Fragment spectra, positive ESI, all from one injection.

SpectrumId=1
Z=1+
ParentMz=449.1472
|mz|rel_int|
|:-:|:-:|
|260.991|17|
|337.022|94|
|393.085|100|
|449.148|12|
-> Tentatively CC(C)(C)c1ccc(OP2(=O)OCC3(COP(=O)(O)OC3)CO2)c(C(C)(C)C)c1 (C19H30O8P2, [M+H]+). Eluted at 7.7 min.
Ranked candidates for C19H30O8P2 [M+H]+: 51% CC(C)(C)c1ccc(OP2(=O)OCC3(COP(=O)(O)OC3)CO2)c(C(C)(C)C)c1; 49% none of these
Peaks: 449.148 = C19H31O8P2+ precursor; 393.085 = C15H23O8P2+ (loss of C4H8); 337.022 = C11H15O8P2+ (loss of C8H16); 260.991 = C5H11O8P2+ (loss of C14H20)

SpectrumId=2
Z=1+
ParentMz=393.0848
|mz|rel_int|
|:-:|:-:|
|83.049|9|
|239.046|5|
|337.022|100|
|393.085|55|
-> Mass differences fit C4H8 to 337.022. By mass alone: 83.049 C5H7O+. Formula: undetermined. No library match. Eluted at 7.7 min.

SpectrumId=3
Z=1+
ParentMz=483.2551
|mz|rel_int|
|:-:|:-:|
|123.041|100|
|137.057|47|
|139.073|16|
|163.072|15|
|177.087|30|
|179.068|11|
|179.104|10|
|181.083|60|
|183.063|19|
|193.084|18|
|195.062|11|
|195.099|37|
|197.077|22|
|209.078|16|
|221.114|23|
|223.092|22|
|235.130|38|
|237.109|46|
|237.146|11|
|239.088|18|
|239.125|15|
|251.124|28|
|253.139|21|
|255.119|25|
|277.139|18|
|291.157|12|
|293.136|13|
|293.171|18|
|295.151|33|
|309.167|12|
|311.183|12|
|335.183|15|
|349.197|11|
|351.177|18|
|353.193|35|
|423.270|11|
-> Ion formula probably C23H40NaO9+. This scan alone may not settle the call. Eluted at 7.8 min.
Peaks: 353.193 = C17H30NaO6+ (loss of C6H10O3); 351.177 = C17H28NaO6+ (loss of C6H12O3); 349.197 = C18H30NaO5+ (loss of C5H10O4); 311.183 = C15H28NaO5+ (loss of C8H12O4); 309.167 = C17H25O5+ (loss of C6H15NaO4); 295.151 = C14H24NaO5+ (loss of C9H16O4); 293.171 = C15H26NaO4+ (loss of C8H14O5); 255.119 = C11H20NaO5+; 253.139 = C12H22NaO4+; 251.124 = C12H20NaO4+; 239.125 = C11H20NaO4+; 239.088 = C10H16NaO5+; 237.146 = C12H22NaO3+; 237.109 = C11H18NaO4+; 235.130 = C12H20NaO3+; 223.092 = C10H16NaO4+; 221.114 = C11H18NaO3+; 209.078 = C9H14NaO4+; 197.077 = C8H14NaO4+; 195.099 = C9H16NaO3+; 195.062 = C8H12NaO4+; 193.084 = C9H14NaO3+; 183.063 = C7H12NaO4+; 181.083 = C8H14NaO3+; 179.104 = C9H16NaO2+; 179.068 = C8H12NaO3+; 177.087 = C9H14NaO2+; 163.072 = C8H12NaO2+; 139.073 = C6H12NaO2+; 137.057 = C6H10NaO2+; 123.041 = C5H8NaO2+

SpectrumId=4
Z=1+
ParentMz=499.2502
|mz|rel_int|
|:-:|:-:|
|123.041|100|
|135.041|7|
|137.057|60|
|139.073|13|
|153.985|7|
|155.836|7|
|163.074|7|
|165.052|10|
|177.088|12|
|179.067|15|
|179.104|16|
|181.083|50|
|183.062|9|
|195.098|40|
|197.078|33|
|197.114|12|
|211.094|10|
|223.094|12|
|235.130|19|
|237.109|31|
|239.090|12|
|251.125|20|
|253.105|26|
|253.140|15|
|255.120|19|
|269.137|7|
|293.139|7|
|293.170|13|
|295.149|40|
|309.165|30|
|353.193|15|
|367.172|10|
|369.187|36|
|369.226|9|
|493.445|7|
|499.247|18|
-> Mass differences fit C6H10O4 to 353.193. Formula candidates: C23H40NaO10+ (95% of fragment height). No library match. Eluted at 7.8 min.

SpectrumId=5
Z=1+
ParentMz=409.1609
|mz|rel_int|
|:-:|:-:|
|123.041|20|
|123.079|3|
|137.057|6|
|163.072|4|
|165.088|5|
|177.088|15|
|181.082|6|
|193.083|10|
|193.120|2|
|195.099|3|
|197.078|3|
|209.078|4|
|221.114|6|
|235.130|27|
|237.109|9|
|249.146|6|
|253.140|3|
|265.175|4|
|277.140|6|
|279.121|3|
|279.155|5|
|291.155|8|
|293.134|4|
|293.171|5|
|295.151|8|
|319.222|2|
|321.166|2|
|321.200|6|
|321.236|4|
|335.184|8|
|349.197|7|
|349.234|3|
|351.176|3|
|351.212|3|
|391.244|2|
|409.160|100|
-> Ion formula probably C22H26NaO6+. Eluted at 7.9 min.
Peaks: 409.160 = C22H26NaO6+ precursor; 293.134 = C14H22NaO5+ (loss of C8H4O); 279.121 = C15H19O5+ (loss of C7H7NaO); 277.140 = C14H22NaO4+ (loss of C8H4O2); 237.109 = C11H18NaO4+ (loss of C11H8O2); 235.130 = C12H20NaO3+ (loss of C10H6O3); 221.114 = C11H18NaO3+ (loss of C11H8O3); 209.078 = C9H14NaO4+; 197.078 = C8H14NaO4+; 195.099 = C9H16NaO3+; 193.120 = C10H18NaO2+; 193.083 = C9H14NaO3+; 181.082 = C8H14NaO3+; 177.088 = C9H14NaO2+; 165.088 = C8H14NaO2+; 163.072 = C8H12NaO2+; 137.057 = C6H10NaO2+; 123.079 = C8H11O+; 123.041 = C5H8NaO2+

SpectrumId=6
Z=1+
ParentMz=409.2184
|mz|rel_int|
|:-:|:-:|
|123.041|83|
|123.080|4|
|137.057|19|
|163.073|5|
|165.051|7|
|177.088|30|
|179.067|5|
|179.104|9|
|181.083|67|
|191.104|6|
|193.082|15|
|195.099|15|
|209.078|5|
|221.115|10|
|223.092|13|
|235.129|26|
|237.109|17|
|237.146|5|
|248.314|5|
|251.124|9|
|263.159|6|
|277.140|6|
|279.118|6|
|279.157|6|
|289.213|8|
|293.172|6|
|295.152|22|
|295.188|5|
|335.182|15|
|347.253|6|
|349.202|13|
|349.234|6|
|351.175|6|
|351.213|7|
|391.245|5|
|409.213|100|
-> By mass alone: 123.080 C8H11O+. Formula candidates: C20H34NaO7+ (86% of fragment height). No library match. Eluted at 8.1 min.

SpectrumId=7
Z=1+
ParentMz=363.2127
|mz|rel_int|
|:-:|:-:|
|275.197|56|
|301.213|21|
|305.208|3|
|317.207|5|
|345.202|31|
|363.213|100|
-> C19H32NaO5+; most likely C19H32O5 as [M+Na]+. No structure assigned. Eluted at 8.1 min.
Peaks: 363.213 = C19H32NaO5+ precursor; 345.202 = C19H30NaO4+ (loss of H2O); 317.207 = C18H30NaO3+ (loss of CH2O2); 305.208 = C17H30NaO3+ (loss of C2H2O2); 301.213 = C18H30NaO2+ (loss of CH2O3); 275.197 = C16H28NaO2+ (loss of C3H4O3)

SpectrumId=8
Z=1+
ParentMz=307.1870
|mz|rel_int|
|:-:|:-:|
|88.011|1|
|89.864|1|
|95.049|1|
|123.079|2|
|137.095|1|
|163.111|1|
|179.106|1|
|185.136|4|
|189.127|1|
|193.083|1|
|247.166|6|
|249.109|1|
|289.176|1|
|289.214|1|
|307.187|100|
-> C16H28NaO4+; most likely C16H28O4 as [M+Na]+. No structure assigned. Eluted at 8.2 min.
Peaks: 307.187 = C16H28NaO4+ precursor; 289.176 = C16H26NaO3+ (loss of H2O); 249.109 = C12H18NaO4+ (loss of C4H10); 247.166 = C14H24NaO2+ (loss of C2H4O2); 193.083 = C9H14NaO3+ (loss of C7H14O); 189.127 = C13H17O+ (loss of C3H11NaO3); 179.106 = C11H15O2+ (loss of C5H13NaO2); 163.111 = C11H15O+ (loss of C5H13NaO3); 137.095 = C9H13O+ (loss of C7H15NaO3); 123.079 = C8H11O+ (loss of C8H17NaO3); 95.049 = C6H7O+

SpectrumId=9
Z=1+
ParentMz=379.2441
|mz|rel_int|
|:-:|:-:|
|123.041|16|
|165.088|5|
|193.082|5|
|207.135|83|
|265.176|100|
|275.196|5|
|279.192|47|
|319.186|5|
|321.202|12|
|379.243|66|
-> C20H36NaO5+; most likely C20H36O5 as [M+Na]+. No structure assigned. Eluted at 8.2 min.
Ranked candidates for C20H36O5 [M+Na]+: 34% CCC1OC(=O)C(C)C(O)C(C)C(O)C(C)CC(C)C(=O)CCC1C; 15% CCC1OC(=O)C(C)C(O)C(C)C(O)C(C)CCC(=O)C(C)CC1C; 7% CCC1OC(=O)C(C)C(O)C(C)CC(C)CCC(=O)C(C)C(O)C1C; 5% CCC1OC(=O)C(C)C(O)C(C)CC(C)CC(C)C(=O)CC(O)C1C; 39% none of these
Peaks: 379.243 = C20H36NaO5+ precursor; 321.202 = C17H30NaO4+ (loss of C3H6O); 319.186 = C17H28NaO4+ (loss of C3H8O); 279.192 = C15H28NaO3+ (loss of C5H8O2); 275.196 = C16H28NaO2+ (loss of C4H8O3); 265.176 = C14H26NaO3+ (loss of C6H10O2); 207.135 = C11H20NaO2+ (loss of C9H16O3); 193.082 = C9H14NaO3+ (loss of C11H22O2); 165.088 = C8H14NaO2+; 123.041 = C5H8NaO2+

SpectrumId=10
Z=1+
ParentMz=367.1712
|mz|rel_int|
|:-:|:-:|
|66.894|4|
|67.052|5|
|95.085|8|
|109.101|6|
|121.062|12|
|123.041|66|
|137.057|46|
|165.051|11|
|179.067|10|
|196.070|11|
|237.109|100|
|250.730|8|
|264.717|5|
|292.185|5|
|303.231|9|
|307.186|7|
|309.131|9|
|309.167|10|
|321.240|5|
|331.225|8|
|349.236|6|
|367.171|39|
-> C17H28NaO7+; most likely C17H28O7 as [M+Na]+. No structure assigned. This scan alone may not settle the call. Eluted at 8.2 min.
Peaks: 367.171 = C17H28NaO7+ precursor; 309.167 = C15H26NaO5+ (loss of C2H2O2); 309.131 = C14H22NaO6+ (loss of C3H6O); 237.109 = C11H18NaO4+ (loss of C6H10O3); 179.067 = C8H12NaO3+ (loss of C9H16O4); 165.051 = C7H10NaO3+; 137.057 = C6H10NaO2+; 123.041 = C5H8NaO2+; 121.062 = C6H10NaO+; 109.101 = C8H13+; 95.085 = C7H11+

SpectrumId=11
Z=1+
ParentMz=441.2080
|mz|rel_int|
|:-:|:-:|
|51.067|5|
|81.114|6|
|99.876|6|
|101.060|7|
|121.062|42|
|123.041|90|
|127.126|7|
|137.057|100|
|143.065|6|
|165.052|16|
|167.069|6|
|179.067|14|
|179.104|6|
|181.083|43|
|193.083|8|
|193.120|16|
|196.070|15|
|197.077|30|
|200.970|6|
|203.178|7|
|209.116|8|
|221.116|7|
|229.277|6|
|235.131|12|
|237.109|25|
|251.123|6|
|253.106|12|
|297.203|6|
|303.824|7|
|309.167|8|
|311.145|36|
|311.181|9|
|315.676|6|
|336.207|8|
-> Ion formula probably C20H34NaO9+. Eluted at 8.3 min.
Peaks: 311.181 = C15H28NaO5+ (loss of C5H6O4); 311.145 = C14H24NaO6+ (loss of C6H10O3); 309.167 = C17H25O5+ (loss of C3H9NaO4); 297.203 = C15H30NaO4+ (loss of C5H4O5); 253.106 = C13H17O5+ (loss of C7H17NaO4); 237.109 = C11H18NaO4+; 235.131 = C14H19O3+; 221.116 = C13H17O3+; 209.116 = C12H17O3+; 203.178 = C15H23+; 197.077 = C8H14NaO4+; 193.083 = C9H14NaO3+; 181.083 = C8H14NaO3+; 179.104 = C9H16NaO2+; 179.067 = C8H12NaO3+; 167.069 = C9H11O3+; 165.052 = C7H10NaO3+; 137.057 = C6H10NaO2+; 123.041 = C5H8NaO2+; 121.062 = C6H10NaO+; 101.060 = C5H9O2+

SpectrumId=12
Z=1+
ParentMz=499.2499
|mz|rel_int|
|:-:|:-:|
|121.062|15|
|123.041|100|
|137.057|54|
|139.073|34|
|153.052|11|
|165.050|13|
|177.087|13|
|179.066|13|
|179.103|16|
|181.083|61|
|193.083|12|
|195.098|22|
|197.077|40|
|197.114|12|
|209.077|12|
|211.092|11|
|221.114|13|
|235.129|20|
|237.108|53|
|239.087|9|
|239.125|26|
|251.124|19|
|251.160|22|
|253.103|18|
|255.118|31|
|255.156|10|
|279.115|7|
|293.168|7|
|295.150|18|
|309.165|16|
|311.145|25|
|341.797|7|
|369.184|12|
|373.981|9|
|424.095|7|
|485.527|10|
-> Formula: undetermined. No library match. Eluted at 8.4 min.

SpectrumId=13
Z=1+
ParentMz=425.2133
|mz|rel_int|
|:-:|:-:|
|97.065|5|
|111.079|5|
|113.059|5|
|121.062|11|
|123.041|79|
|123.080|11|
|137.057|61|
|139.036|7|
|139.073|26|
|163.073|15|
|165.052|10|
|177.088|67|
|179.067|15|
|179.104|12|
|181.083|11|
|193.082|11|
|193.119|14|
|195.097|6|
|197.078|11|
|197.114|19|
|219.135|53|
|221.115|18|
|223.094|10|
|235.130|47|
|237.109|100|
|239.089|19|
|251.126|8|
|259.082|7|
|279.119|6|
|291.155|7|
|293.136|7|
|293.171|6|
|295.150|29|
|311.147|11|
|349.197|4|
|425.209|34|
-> C20H34NaO8+; most likely C20H34O8 as [M+Na]+. No structure assigned. Eluted at 8.4 min.
Peaks: 425.209 = C20H34NaO8+ precursor; 349.197 = C18H30NaO5+ (loss of C2H4O3); 311.147 = C16H23O6+ (loss of C4H11NaO2); 295.150 = C14H24NaO5+ (loss of C6H10O3); 293.171 = C15H26NaO4+ (loss of C5H8O4); 291.155 = C15H24NaO4+ (loss of C5H10O4); 279.119 = C13H20NaO5+ (loss of C7H14O3); 239.089 = C10H16NaO5+ (loss of C10H18O3); 237.109 = C11H18NaO4+ (loss of C9H16O4); 235.130 = C12H20NaO3+ (loss of C8H14O5); 223.094 = C10H16NaO4+; 219.135 = C12H20NaO2+; 197.114 = C9H18NaO3+; 197.078 = C8H14NaO4+; 193.119 = C10H18NaO2+; 193.082 = C9H14NaO3+; 181.083 = C8H14NaO3+; 179.104 = C9H16NaO2+; 179.067 = C8H12NaO3+; 177.088 = C9H14NaO2+; 165.052 = C7H10NaO3+; 163.073 = C8H12NaO2+; 139.073 = C6H12NaO2+; 139.036 = C5H8NaO3+; 137.057 = C6H10NaO2+; 123.080 = C8H11O+; 123.041 = C5H8NaO2+; 121.062 = C6H10NaO+; 113.059 = C6H9O2+; 111.079 = C7H11O+; 97.065 = C6H9O+

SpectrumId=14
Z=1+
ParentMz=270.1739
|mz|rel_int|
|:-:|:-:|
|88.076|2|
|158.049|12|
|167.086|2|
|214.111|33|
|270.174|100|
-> C12H24N5S+; most likely C12H23N5S as [M+H]+. No structure assigned. Eluted at 8.4 min.
Ranked candidates for C12H23N5S [M+H]+: 8% CSc1nc(NCC(C)C)nc(NCC(C)C)n1; 7% CSc1nc(NC(C)(C)C)nc(NC(C)(C)C)n1; 85% none of these
Peaks: 270.174 = C12H24N5S+ precursor; 214.111 = C8H16N5S+ (loss of C4H8)

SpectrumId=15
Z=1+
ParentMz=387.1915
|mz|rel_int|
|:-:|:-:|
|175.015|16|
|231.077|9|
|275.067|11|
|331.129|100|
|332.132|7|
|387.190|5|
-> Ion formula probably C21H27N2O5+. This scan alone may not settle the call. Eluted at 8.4 min.

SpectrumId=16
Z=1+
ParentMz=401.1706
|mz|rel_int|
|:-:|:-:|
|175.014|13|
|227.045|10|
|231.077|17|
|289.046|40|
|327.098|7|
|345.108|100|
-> Mass differences fit C4H8 to 345.108. Formula candidates: C19H30O7P+ (79% of fragment height); C24H26NaO4+ (79% of fragment height). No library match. Eluted at 8.4 min.

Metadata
Acquired on: LTQ Orbitrap Elite
Study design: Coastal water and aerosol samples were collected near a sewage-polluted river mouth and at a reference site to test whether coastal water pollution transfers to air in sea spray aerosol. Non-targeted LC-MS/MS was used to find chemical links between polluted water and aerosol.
Sample metadata: material: sea spray aerosol on filter; run type: standard
Data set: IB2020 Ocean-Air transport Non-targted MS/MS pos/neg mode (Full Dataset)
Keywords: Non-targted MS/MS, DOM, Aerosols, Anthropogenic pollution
